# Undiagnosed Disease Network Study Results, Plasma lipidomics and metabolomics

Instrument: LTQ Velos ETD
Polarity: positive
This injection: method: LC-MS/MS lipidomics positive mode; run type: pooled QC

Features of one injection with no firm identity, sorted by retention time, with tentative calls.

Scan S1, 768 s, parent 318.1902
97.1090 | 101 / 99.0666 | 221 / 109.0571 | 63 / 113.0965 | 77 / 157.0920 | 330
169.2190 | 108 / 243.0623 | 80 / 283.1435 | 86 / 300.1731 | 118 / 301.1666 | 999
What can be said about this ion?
Tentative composition C15H28NO6+. A better scan would help confirm this.

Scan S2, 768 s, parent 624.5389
117.0905 | 33 / 133.0856 | 999 / 141.1633 | 27 / 177.1117 | 300 / 195.1225 | 33
221.1379 | 39 / 239.1484 | 52 (C10H23O6+) / 283.1742 | 64 (C12H27O7+) / 327.2002 | 275 (C14H31O8+) / 624.5383 | 30 (C34H74NO8+ (precursor))
Identity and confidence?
Tentative composition C34H74NO8+.
Chance of each structure for C34H70O8 [M+NH4]+: CCCCCCCCCCOCCOCCOCCOCCOCCOCCOCCOCCCCCCCCCC 29% | other 71%

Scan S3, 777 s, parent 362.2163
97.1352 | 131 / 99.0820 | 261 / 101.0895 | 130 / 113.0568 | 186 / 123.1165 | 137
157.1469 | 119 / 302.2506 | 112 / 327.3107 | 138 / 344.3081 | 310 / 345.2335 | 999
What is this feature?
Ion formula C17H32NO7+; adduct and structure open. A better scan would help confirm this.

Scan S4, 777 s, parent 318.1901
95.0850 | 59 (C7H11+) / 97.0644 | 451 (C6H9O+) / 99.0436 | 999 (C5H7O2+) / 101.0593 | 134 (C5H9O2+) / 113.0591 | 101 (C6H9O2+)
115.0750 | 383 (C6H11O2+) / 123.0796 | 80 (C8H11O+) / 141.0905 | 79 (C8H13O2+) / 157.0856 | 398 (C8H13O3+) / 318.1917 | 61 (C15H28NO6+ (precursor))
What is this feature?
Ion C15H28NO6+, likely [M+NH4]+ of C15H24O6; structure open.
Chance of each structure for C15H24O6 [M+NH4]+: CC=COC1C(C2COC(C)(C)O2)OC2OC(C)(C)OC21 11% | other 89%

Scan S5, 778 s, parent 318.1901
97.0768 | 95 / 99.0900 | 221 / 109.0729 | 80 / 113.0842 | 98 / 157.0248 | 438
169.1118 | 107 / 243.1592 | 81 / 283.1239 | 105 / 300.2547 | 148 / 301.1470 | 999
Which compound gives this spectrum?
Ion formula C15H28NO6+; adduct and structure open. A better scan would help confirm this. Much of the strong signal is not assigned to this ion.

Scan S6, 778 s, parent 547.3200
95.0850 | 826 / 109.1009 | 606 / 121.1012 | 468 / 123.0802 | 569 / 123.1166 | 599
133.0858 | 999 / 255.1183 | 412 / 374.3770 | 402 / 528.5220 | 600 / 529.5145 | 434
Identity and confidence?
By mass alone: 133.0858 C6H13O3+, 123.1166 C9H15+, 123.0802 C8H11O+, 121.1012 C9H13+, 109.1009 C8H13+, 95.0850 C7H11+. Candidate ion formulas, none certain: C26H47N2O10+, score 0.44.

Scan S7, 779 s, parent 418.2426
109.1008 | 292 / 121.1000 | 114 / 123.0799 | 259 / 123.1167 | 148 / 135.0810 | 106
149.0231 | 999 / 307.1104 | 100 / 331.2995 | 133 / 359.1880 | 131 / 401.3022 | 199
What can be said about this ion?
By mass alone: 123.1167 C9H15+, 123.0799 C8H11O+, 109.1008 C8H13+.

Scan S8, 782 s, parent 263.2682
104.9920 | 102 / 109.1009 | 21 / 132.1380 | 999 (C7H18NO+) / 137.0959 | 28 / 203.1060 | 26
217.1210 | 22 / 245.1166 | 28 / 245.1528 | 47 / 245.1893 | 23 / 245.2259 | 49
Which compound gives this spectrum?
Tentative composition C14H35N2O2+.
